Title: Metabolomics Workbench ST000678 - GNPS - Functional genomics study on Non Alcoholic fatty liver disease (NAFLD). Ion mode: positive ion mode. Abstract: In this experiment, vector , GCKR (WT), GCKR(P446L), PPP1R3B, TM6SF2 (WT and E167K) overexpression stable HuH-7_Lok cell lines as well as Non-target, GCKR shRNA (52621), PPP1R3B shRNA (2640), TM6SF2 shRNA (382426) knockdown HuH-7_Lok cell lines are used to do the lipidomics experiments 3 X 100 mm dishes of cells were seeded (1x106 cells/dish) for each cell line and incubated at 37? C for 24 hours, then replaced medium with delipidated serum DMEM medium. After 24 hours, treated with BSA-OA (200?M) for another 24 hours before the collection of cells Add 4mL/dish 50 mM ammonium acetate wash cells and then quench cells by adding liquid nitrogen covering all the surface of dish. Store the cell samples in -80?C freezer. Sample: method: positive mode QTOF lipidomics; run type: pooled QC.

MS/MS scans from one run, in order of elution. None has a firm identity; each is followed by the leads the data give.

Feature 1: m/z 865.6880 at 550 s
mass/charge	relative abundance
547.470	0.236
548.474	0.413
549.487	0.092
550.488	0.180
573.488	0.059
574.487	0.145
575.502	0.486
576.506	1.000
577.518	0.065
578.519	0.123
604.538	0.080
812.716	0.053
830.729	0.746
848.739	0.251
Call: Tentative composition C53H94NaO7+.

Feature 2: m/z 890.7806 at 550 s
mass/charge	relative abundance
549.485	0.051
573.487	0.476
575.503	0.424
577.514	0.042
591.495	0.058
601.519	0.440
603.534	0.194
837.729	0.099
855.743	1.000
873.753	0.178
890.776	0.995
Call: Mass differences fit NH3 to 873.753, H2O + NH3 to 855.743. Tentative composition C55H104NO7+.

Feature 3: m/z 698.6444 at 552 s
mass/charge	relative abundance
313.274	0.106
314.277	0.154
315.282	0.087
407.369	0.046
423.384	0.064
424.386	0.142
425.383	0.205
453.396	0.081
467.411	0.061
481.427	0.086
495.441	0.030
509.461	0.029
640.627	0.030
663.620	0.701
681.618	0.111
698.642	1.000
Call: Mass differences fit NH3 to 681.618. Tentative composition C46H84NO3+. A better scan would help confirm this.

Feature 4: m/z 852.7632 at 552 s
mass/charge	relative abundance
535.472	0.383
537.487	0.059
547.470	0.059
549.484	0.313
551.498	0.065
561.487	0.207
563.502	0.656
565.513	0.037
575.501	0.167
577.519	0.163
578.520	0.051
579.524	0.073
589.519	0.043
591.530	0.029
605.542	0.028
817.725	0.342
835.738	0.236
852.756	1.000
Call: Mass differences fit NH3 to 835.738, H2O + NH3 to 817.725.

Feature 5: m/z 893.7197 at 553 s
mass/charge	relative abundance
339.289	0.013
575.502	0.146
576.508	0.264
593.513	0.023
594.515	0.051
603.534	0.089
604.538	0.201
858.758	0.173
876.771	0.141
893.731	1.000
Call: Tentative composition C55H98NaO7+.

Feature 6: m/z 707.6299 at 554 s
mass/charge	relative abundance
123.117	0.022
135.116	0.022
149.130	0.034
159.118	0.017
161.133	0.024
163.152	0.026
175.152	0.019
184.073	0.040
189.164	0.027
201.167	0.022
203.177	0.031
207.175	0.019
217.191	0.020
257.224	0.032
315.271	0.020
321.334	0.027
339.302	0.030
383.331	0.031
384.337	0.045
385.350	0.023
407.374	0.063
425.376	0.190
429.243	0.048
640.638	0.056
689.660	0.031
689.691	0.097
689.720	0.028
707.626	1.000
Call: Small ions: 161.133 C12H17+, 135.116 C10H15+, 123.117 C9H15+.

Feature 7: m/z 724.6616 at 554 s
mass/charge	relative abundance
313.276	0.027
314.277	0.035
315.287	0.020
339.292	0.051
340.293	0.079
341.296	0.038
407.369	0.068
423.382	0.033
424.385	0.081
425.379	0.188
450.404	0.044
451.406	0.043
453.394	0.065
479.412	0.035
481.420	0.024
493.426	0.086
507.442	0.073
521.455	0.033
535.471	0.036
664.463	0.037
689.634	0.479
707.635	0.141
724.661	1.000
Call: Mass differences fit NH3 to 707.635. Main product ions: 707.635 C48H83O3+, 425.379 C30H49O+, 407.369 C30H47+. Tentative composition C48H86NO3+. Estimated probability 0.69.
Ranked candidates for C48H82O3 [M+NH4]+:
- CCCCCCCCC=CCCCCCCCC(=O)OC1CCC2(C)C(CCC3(C)C2CC=C2C4CC(C)(C)CCC4(CO)CCC23C)C1(C)C 0.05
- C=C(C)C1CCC2(COC(=O)CCCCCCCC=CCCCCCCCC)CCC3(C)C(CCC4C5(C)CCC(O)C(C)(C)C5CCC43C)C12 0.04
- C=C(C)C1CCC2(C)CCC3(C)C(CCC4C5(C)C(OC(=O)CCCCCCCC=CCCCCCCCC)CC(O)C(C)(C)C5CCC43C)C12 0.04
- other 0.87

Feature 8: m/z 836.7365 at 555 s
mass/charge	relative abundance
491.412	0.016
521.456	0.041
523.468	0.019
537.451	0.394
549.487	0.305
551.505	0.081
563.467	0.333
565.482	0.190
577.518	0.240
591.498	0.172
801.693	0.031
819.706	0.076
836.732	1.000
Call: Mass differences fit NH3 to 819.706. Ion C51H98NO7+, likely [M+NH4]+ of C51H94O7; structure open. Likely class: Glycerolipids. Estimated probability 0.98.

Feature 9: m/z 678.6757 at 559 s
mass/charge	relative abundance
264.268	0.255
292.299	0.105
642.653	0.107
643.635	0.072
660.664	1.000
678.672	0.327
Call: Mass differences fit H2O to 660.664, 2 H2O to 642.653. Fragments: 660.664 C44H86NO2+, 643.635 C44H83O2+, 642.653 C44H84NO+, 292.299 C20H38N+, 264.268 C18H34N+. A weak lead: Cer 44:1;O2, C44H87NO3, [M+H]+. Estimated probability 0.67.

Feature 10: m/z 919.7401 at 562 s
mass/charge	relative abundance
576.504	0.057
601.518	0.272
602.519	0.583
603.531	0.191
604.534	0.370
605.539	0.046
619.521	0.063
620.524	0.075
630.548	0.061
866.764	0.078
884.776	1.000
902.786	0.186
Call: Ion formula C57H100NaO7+; adduct and structure open. This ion alone may not settle the call.

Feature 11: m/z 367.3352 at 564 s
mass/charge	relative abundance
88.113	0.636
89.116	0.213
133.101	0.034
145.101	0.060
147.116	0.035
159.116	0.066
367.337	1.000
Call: Small ions: 159.116 C12H15+, 145.101 C11H13+, 133.101 C10H13+, 88.113 C5H14N+.

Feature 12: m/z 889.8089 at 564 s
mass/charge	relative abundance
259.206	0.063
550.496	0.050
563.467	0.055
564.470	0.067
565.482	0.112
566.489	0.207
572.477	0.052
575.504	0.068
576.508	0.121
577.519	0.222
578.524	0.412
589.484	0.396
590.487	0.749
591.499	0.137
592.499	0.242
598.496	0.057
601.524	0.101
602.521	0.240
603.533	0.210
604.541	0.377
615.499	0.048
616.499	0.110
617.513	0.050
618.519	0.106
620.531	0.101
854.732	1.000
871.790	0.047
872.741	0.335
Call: Fragment formulas: 603.533 C39H71O4+, 577.519 C37H69O4+, 575.504 C37H67O4+. Tentative composition C60H105O4+.

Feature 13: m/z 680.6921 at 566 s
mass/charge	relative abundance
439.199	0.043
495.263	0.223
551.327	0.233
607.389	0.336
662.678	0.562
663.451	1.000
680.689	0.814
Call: Mass differences fit H2O to 662.678. Ion formula C44H90NO3+; adduct and structure open. Some main peaks are unassigned, so the spectrum may be mixed.

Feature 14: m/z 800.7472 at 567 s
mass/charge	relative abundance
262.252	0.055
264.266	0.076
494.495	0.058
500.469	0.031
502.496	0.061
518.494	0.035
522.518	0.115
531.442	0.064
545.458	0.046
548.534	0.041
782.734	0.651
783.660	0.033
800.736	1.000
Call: Mass differences fit H2O to 782.734. Main product ions: 782.734 C52H96NO3+, 531.442 C34H59O4+, 502.496 C34H64NO+, 494.495 C32H64NO2+, 264.266 C18H34N+, 262.252 C18H32N+. Ion C52H98NO4+, likely [M+H]+ of C52H97NO4; structure open. Estimated probability 0.87.
Ranked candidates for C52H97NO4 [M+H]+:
- CCCCCC=CCC=CCCCCCCCC(=O)OCC(NC(=O)CCCCCCCCCCCCCCC)C(O)C=CCCCCCCCCCCCCC (in silico) 0.08
- CCCCCC=CCC=CCCCCCCCC(=O)NC(COC(=O)CCCCCCCCCCCCCCC)C(O)C=CCCCCCCCCCCCCC (in silico) 0.03
- other 0.89

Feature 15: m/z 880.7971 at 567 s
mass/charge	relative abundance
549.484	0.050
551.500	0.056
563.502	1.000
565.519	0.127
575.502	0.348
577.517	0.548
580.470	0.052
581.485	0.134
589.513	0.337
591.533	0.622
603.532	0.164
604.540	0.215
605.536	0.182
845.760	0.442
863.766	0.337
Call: Mass differences fit NH3 to 863.766, H2O + NH3 to 845.760. Peaks explained: 591.533 C38H71O4+, 563.502 C36H67O4+. Tentative composition C54H106NO7+.
